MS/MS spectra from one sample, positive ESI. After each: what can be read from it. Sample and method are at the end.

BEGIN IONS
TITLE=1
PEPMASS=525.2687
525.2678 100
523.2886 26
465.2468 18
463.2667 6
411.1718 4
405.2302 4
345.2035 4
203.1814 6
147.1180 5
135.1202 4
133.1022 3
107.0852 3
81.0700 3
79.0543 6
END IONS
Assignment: Ion formula probably C25H42NaO10+. This scan alone may not settle the call. Retention 4.0 min.
Peak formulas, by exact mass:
- 79.0543 C6H7+
- 81.0700 C6H9+
- 133.1022 C10H13+
- 147.1180 C11H15+
- 203.1814 C15H23+
- 345.2035 C19H30NaO4+
- 463.2667 C24H40NaO7+
- 465.2468 C23H38NaO8+
- 525.2678 precursor

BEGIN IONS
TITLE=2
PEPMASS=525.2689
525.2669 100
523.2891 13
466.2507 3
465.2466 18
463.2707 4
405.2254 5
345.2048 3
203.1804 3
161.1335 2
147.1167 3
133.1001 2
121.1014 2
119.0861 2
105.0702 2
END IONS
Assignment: Ion formula probably C25H42NaO10+. This scan alone may not settle the call. Retention 4.0 min.
Peak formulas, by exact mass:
- 105.0702 C8H9+
- 119.0861 C9H11+
- 121.1014 C9H13+
- 161.1335 C12H17+
- 203.1804 C15H23+
- 345.2048 C19H30NaO4+
- 405.2254 C21H34NaO6+
- 463.2707 C24H40NaO7+
- 465.2466 C23H38NaO8+
- 525.2669 precursor

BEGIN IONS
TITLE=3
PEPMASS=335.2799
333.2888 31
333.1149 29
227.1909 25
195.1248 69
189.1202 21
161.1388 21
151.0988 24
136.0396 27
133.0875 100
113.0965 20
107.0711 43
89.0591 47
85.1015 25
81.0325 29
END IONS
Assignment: The ion is C18H39O5+. This scan alone may not settle the call. Retention 4.2 min.

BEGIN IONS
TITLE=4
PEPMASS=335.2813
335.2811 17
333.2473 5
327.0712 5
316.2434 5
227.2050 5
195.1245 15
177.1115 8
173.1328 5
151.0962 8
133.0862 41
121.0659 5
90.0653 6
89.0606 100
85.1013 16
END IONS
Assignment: Tentatively 2-[2-[2-(2-decoxyethoxy)ethoxy]ethoxy]ethanol, CCCCCCCCCCOCCOCCOCCOCCO or a related isomer (C18H38O5, [M+H]+). Class: Organooxygen compounds. Retention 4.2 min.
Peak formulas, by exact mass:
- 85.1013 C6H13+
- 121.0659 C8H9O+
- 151.0962 C6H15O4+
- 173.1328 C13H17+
- 195.1245 C8H19O5+
- 335.2811 precursor
Possible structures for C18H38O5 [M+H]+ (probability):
- 2-[2-[2-(2-decoxyethoxy)ethoxy]ethoxy]ethanol, CCCCCCCCCCOCCOCCOCCOCCO 51%
- 2-[2-[2-[2-(3-methylnonoxy)ethoxy]ethoxy]ethoxy]ethanol, CCCCCCC(C)CCOCCOCCOCCOCCO 6%
- 2-[2-[2-[2-(2-methylnonoxy)ethoxy]ethoxy]ethoxy]ethanol, CCCCCCCC(C)COCCOCCOCCOCCO 3%
- something else 40%

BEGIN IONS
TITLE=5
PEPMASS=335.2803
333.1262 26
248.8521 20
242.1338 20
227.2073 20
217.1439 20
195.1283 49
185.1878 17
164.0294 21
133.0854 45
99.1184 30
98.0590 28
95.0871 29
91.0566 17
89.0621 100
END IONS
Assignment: The ion is C18H39O5+. This scan alone may not settle the call. Some main peaks are unassigned, so the spectrum may be mixed. Retention 4.2 min.

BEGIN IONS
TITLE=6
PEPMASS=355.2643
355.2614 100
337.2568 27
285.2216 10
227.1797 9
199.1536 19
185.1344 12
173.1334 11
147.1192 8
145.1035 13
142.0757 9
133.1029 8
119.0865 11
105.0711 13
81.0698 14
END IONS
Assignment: Precursor loses H2O to 337.2568. Fragments with one fitting formula: 133.1029 C10H13+, 119.0865 C9H11+, 105.0711 C8H9+. No confident formula. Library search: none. Retention 3.7 min.

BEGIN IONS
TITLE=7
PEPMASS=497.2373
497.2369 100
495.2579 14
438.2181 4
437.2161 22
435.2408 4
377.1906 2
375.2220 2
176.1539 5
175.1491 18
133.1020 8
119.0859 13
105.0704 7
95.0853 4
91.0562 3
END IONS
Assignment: Ion formula probably C23H38NaO10+. Retention 3.7 min.
Peak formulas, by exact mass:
- 91.0562 C7H7+
- 95.0853 C7H11+
- 105.0704 C8H9+
- 119.0859 C9H11+
- 133.1020 C10H13+
- 175.1491 C13H19+
- 375.2220 C22H31O5+
- 435.2408 C22H36NaO7+
- 437.2161 C21H34NaO8+
- 497.2369 precursor

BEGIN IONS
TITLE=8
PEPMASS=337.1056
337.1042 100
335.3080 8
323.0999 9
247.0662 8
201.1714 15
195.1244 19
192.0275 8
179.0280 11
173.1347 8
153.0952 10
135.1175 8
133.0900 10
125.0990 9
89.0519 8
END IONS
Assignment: Ion formula probably C18H18NaO5+. This scan alone may not settle the call. Retention 4.0 min.

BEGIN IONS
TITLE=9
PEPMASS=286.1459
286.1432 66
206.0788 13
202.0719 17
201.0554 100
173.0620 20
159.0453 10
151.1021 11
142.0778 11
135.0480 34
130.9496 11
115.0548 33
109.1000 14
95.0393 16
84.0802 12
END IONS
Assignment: Tentatively Piperine, O=C(C=CC=Cc1ccc2c(c1)OCO2)N1CCCCC1 (C17H19NO3, [M+H]+). Class: Benzodioxoles. Retention 3.7 min.
Peak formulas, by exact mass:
- 84.0802 C5H10N+
- 115.0548 C9H7+
- 159.0453 C10H7O2+
- 173.0620 C11H9O2+
- 201.0554 C12H9O3+
- 286.1432 precursor
Possible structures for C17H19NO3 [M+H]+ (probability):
- Piperine, O=C(C=CC=Cc1ccc2c(c1)OCO2)N1CCCCC1 56%
- CC1CCCN1C(=O)C=CC=Cc1ccc2c(c1)OCO2 4%
- O=C(C=CC=Cc1ccc2c(c1)COO2)N1CCCCC1 4%
- something else 36%

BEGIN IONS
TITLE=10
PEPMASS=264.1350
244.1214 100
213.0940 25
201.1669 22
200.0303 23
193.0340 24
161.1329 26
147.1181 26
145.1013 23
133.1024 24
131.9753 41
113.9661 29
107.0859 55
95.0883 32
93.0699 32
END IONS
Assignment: Fragments with one fitting formula: 147.1181 C11H15+, 133.1024 C10H13+. No confident formula. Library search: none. Retention 3.6 min.

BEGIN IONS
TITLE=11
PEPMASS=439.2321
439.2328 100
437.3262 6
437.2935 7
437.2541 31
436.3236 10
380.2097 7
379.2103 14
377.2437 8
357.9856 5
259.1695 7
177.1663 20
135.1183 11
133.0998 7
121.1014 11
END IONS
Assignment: Ion formula probably C21H36NaO8+. This scan alone may not settle the call. Retention 4.2 min.
Peak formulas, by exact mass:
- 121.1014 C9H13+
- 135.1183 C10H15+
- 177.1663 C13H21+
- 259.1695 C15H24NaO2+
- 379.2103 C19H32NaO6+
- 439.2328 precursor

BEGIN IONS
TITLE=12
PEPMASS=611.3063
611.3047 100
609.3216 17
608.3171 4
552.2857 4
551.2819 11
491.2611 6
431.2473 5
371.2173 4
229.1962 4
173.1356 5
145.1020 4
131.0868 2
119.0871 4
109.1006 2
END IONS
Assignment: Fragments with one fitting formula: 145.1020 C11H13+, 131.0868 C10H11+, 119.0871 C9H11+. No confident formula. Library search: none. Retention 4.1 min.

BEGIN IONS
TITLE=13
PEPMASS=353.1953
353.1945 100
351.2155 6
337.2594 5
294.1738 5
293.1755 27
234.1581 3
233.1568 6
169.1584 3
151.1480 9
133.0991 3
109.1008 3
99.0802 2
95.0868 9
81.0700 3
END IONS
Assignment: Ion formula probably C17H30NaO6+. This scan alone may not settle the call. Retention 3.9 min.
Peak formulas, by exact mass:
- 81.0700 C6H9+
- 95.0868 C7H11+
- 99.0802 C6H11O+
- 169.1584 C11H21O+
- 233.1568 C15H21O2+
- 353.1945 precursor

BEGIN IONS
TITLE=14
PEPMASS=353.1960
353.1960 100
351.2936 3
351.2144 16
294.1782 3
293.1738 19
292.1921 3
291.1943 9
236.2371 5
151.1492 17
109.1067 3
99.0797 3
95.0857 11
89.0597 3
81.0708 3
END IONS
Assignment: Ion formula probably C17H30NaO6+. This scan alone may not settle the call. Retention 4.1 min.
Peak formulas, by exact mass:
- 81.0708 C6H9+
- 89.0597 C4H9O2+
- 95.0857 C7H11+
- 99.0797 C6H11O+
- 151.1492 C11H19+
- 291.1943 C16H28NaO3+
- 293.1738 C15H26NaO4+
- 353.1960 precursor

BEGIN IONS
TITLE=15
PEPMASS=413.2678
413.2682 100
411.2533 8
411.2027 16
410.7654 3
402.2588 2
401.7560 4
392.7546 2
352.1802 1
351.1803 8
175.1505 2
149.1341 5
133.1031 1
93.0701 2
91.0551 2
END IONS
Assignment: The ion is C24H38NaO4+. Another ion of the same compound would help confirm this. Retention 3.6 min.

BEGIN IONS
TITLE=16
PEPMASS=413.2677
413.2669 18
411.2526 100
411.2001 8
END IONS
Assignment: The ion is C24H38NaO4+. Another ion of the same compound would help confirm this. Retention 3.6 min.

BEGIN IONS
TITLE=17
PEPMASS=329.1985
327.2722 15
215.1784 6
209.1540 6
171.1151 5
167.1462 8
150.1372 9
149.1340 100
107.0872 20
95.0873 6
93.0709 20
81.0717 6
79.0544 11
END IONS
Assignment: Likely formula C17H28O6 ([M+H]+, ion C17H29O6+). Class: Carboxylic acids and derivatives. Retention 3.6 min.
Peak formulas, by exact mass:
- 79.0544 C6H7+
- 81.0717 C6H9+
- 93.0709 C7H9+
- 95.0873 C7H11+
- 107.0872 C8H11+
- 149.1340 C11H17+
- 209.1540 C13H21O2+

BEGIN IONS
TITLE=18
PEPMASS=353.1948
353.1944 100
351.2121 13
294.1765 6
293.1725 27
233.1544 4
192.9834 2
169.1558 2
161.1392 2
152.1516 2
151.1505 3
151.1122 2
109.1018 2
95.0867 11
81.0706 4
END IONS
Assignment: Ion formula probably C17H30NaO6+. This scan alone may not settle the call. Retention 3.9 min.
Peak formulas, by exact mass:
- 81.0706 C6H9+
- 95.0867 C7H11+
- 109.1018 C8H13+
- 151.1122 C10H15O+
- 293.1725 C15H26NaO4+
- 353.1944 precursor

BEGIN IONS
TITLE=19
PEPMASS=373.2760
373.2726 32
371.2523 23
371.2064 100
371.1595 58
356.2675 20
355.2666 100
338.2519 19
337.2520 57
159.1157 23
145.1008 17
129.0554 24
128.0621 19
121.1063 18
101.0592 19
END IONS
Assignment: Ion formula probably C24H37O3+. Retention 3.8 min.

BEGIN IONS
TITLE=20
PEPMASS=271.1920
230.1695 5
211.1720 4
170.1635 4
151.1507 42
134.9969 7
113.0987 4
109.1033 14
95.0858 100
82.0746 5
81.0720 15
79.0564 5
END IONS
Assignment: The ion is C15H27O4+. This scan alone may not settle the call. Retention 4.1 min.
Peak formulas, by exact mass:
- 95.0858 C7H11+
- 109.1033 C8H13+
- 211.1720 C13H23O2+

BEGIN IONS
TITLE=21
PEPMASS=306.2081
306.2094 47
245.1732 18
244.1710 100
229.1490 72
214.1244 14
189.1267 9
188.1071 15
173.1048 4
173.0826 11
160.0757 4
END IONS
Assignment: Likely formula C18H27NO3 ([M+H]+, ion C18H28NO3+). Retention 4.1 min.
Peak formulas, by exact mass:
- 160.0757 C10H10NO+
- 188.1071 C12H14NO+
- 244.1710 C16H22NO+
- 306.2094 precursor

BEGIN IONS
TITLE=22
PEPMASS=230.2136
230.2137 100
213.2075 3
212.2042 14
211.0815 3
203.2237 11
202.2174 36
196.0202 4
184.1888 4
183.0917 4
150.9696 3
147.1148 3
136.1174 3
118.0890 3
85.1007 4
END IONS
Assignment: Likely formula C13H27NO2 ([M+H]+, ion C13H28NO2+). This scan alone may not settle the call. Retention 3.7 min.
Peak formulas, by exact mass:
- 85.1007 C6H13+
- 202.2174 C12H28NO+
- 230.2137 precursor

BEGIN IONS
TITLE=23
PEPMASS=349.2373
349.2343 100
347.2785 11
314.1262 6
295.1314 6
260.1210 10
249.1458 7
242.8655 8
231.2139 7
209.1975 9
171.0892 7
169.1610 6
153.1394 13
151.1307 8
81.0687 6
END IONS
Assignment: The ion is C19H34NaO4+. Another ion of the same compound would help confirm this. Retention 4.3 min.

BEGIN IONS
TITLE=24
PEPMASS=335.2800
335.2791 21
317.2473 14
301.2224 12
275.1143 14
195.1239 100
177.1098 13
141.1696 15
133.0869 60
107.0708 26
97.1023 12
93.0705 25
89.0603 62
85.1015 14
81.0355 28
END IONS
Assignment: Tentatively 2-[2-[2-(2-decoxyethoxy)ethoxy]ethoxy]ethanol, CCCCCCCCCCOCCOCCOCCOCCO or a related isomer (C18H38O5, [M+H]+). This scan alone may not settle the call. Retention 4.2 min.
Peak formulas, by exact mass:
- 85.1015 C6H13+
- 93.0705 C7H9+
- 97.1023 C7H13+
- 107.0708 C4H11O3+
- 195.1239 C8H19O5+
- 335.2791 precursor
Possible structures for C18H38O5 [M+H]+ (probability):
- 2-[2-[2-(2-decoxyethoxy)ethoxy]ethoxy]ethanol, CCCCCCCCCCOCCOCCOCCOCCO 51%
- 2-[2-[2-[2-(3-methylnonoxy)ethoxy]ethoxy]ethoxy]ethanol, CCCCCCC(C)CCOCCOCCOCCOCCO 5%
- 2-[2-[2-[2-(2-methylnonoxy)ethoxy]ethoxy]ethoxy]ethanol, CCCCCCCC(C)COCCOCCOCCOCCO 3%
- something else 41%

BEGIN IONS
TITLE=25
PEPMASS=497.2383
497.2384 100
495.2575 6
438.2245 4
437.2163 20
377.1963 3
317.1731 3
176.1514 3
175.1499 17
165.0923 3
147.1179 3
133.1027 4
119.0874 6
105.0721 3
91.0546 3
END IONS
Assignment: Ion formula probably C23H38NaO10+. Retention 3.7 min.
Peak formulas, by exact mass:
- 91.0546 C7H7+
- 119.0874 C9H11+
- 133.1027 C10H13+
- 147.1179 C11H15+
- 165.0923 C10H13O2+
- 175.1499 C13H19+
- 317.1731 C17H26NaO4+
- 437.2163 C21H34NaO8+
- 497.2384 precursor

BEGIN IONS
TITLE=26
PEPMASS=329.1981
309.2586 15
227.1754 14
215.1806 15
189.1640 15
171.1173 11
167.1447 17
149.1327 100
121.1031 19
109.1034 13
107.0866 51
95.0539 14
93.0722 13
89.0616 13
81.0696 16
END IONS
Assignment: Likely formula C17H28O6 ([M+H]+, ion C17H29O6+). Class: Carboxylic acids and derivatives. This scan alone may not settle the call. Retention 3.6 min.
Peak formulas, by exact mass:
- 81.0696 C6H9+
- 89.0616 C4H9O2+
- 107.0866 C8H11+
- 121.1031 C9H13+
- 149.1327 C11H17+
- 167.1447 C11H19O+
- 171.1173 C13H15+
- 189.1640 C14H21+
- 215.1806 C16H23+

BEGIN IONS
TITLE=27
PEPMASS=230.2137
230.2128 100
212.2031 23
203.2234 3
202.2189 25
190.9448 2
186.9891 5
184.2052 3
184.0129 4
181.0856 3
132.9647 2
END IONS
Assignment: Likely formula C13H27NO2 ([M+H]+, ion C13H28NO2+). This scan alone may not settle the call. Retention 3.7 min.
Peak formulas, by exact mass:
- 202.2189 C12H28NO+
- 212.2031 C13H26NO+
- 230.2128 precursor

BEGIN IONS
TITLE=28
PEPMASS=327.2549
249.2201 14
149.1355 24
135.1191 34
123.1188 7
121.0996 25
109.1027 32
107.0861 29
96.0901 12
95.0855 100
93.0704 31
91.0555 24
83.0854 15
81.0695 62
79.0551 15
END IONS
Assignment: Likely formula C19H34O4 ([M+H]+, ion C19H35O4+). Class: Fatty Acyls. Retention 4.3 min.
Peak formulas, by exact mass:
- 79.0551 C6H7+
- 81.0695 C6H9+
- 83.0854 C6H11+
- 91.0555 C7H7+
- 93.0704 C7H9+
- 95.0855 C7H11+
- 107.0861 C8H11+
- 109.1027 C8H13+
- 123.1188 C9H15+
Possible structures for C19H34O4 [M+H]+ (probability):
- Avocadyne Acetate, C#CCCCCCCCCCCCC(O)CC(O)COC(C)=O 30%
- 1,2-dihydroxyheptadec-16-yn-4-yl acetate, C#CCCCCCCCCCCCC(CC(O)CO)OC(C)=O 5%
- something else 65%

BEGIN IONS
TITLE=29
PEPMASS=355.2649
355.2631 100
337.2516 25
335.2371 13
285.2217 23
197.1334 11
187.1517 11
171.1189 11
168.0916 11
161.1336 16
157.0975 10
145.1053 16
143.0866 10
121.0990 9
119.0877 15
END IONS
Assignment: Ion formula probably C24H35O2+. Retention 3.7 min.

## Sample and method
Sample origin: Homo sapiens
Instrument: maXis
Study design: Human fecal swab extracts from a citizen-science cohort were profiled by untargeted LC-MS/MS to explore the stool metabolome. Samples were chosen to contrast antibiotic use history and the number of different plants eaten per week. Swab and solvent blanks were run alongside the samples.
Material: feces (swab extract)
Extract: 90% ethanol
Study: AMG 500 09202016
Keywords: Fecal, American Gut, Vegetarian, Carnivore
